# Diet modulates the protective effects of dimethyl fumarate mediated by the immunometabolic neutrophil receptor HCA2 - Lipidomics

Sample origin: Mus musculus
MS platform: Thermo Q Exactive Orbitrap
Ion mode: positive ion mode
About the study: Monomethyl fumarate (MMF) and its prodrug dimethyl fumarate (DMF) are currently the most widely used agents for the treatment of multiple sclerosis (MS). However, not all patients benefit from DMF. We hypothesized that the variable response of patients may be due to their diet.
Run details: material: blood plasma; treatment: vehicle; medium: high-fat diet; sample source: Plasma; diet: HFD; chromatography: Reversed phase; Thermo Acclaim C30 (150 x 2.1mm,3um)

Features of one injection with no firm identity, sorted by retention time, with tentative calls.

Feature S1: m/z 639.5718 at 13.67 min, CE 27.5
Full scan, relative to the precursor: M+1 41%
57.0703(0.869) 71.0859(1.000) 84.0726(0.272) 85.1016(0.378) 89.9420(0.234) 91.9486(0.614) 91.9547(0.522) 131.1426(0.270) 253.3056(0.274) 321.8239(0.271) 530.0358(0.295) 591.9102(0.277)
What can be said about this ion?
By mass alone: 131.1426 C8H19O+, 85.1016 C6H13+, 71.0859 C5H11+, 57.0703 C4H9+.

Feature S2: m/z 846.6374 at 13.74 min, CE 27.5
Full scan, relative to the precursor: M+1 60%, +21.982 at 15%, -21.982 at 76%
86.0968(0.039) 91.9527(0.031) 146.9818(0.023) 184.0739(1.000)(C5H15NO4P+)
Identity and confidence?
C50H89NO7P+; most likely C50H88NO7P as [M+H]+. No structure assigned. This scan alone may not settle the call. (p = 0.93)

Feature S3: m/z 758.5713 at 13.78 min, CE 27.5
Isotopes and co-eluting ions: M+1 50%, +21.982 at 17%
86.0967(0.028) 91.9507(0.030) 184.0739(1.000)(C5H15NO4P+)
What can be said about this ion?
C42H81NO8P+; most likely C42H80NO8P as [M+H]+. No structure assigned. Class: Glycerophospholipids. (p = 0.74)

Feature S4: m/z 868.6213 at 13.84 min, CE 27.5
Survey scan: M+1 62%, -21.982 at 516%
86.0967(0.188)(C5H12N+) 91.9517(0.563) 146.9821(0.431)(C2H5NaO4P+) 184.0737(1.000) 185.0769(0.188) 265.8646(0.118) 391.9602(0.133) 424.3446(0.147) 685.5493(0.336)
Which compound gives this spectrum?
Best ion formula, uncertain: C50H88NNaO7P+. This ion alone may not settle the call. (p = 0.84)

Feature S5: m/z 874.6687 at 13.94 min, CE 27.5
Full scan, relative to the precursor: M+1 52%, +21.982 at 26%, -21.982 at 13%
91.9494(0.131) 91.9547(0.089) 101.1096(0.048) 146.9825(0.070) 184.0738(1.000)(C5H15NO4P+) 219.1340(0.048) 294.1349(0.054) 458.0335(0.059) 810.0247(0.065)
Identity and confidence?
C52H93NO7P+; most likely C52H92NO7P as [M+H]+. No structure assigned. Class: Glycerophospholipids. (p = 0.70)

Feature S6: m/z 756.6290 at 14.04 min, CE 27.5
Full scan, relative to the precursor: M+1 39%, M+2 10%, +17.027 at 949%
66.0894(0.023) 71.0856(0.036) 85.1012(0.045)(C6H13+) 91.9491(0.052) 91.9546(0.055) 114.0335(0.027) 184.0739(1.000)(C5H15NO4P+) 268.1069(0.030) 334.7247(0.028) 349.9010(0.029)
Best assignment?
Best ion formula, uncertain: C44H87NO6P+. (p = 0.79)

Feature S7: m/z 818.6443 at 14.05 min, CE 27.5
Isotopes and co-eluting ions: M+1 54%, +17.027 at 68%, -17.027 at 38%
86.0965(0.052)(C5H12N+) 91.9520(0.086) 116.9343(0.033) 119.8929(0.030) 157.0667(0.031) 184.0739(1.000) 201.2447(0.034) 264.2687(0.045) 282.2789(0.060)(C18H36NO+) 300.2906(0.037) 342.7141(0.035) 507.5478(0.030) 638.6096(0.087) 678.0758(0.035) 791.9025(0.036) 807.4844(0.035)
What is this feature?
Best ion formula, uncertain: C47H90NNaO6P+. This ion alone may not settle the call. (p = 0.89)

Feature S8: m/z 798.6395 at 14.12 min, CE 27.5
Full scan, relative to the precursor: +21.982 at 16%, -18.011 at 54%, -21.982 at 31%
70.0071(0.029) 72.0195(0.022) 86.0967(0.052)(C5H12N+) 91.9487(0.066) 91.9546(0.037) 141.0646(0.027) 146.9819(0.143) 184.0738(1.000)(C5H15NO4P+) 309.7244(0.033) 471.1362(0.028) 615.5262(0.040) 687.9502(0.033)
Best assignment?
C46H89NO7P+; most likely C46H88NO7P as [M+H]+. No structure assigned. This scan alone may not settle the call. (p = 0.81)
